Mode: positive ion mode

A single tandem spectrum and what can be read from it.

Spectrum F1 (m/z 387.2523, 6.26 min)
387.251, 11 (C24H35O4+ precursor)
165.091, 7 (C10H13O2+)
149.132, 4
138.063, 3
137.060, 100 (C8H9O2+)
126.022, 30
123.117, 2
121.101, 2
119.085, 3
109.101, 4
107.086, 3
105.070, 11 (C8H9+)
95.086, 7 (C7H11+)
93.070, 2
81.070, 7 (C6H9+)
ID: Tentative composition C24H35O4+. Estimated probability 0.71.
Chance of each structure for C24H34O4 [M+H]+: CC(=O)OC(CC=C(C)C)C(C)=CCCC(C)=CCc1c(O)cc(C)cc1O, p=0.11; CC(=CCCC1(C)CCc2cc(O)cc(C)c2O1)CCC=C(C)CCC(=O)O, p=0.06; COc1ccc(OC(C)=O)c2c1CC1(C)C(C)CCC3C(C)(C)CCCC31O2, p=0.04; something else, p=0.79
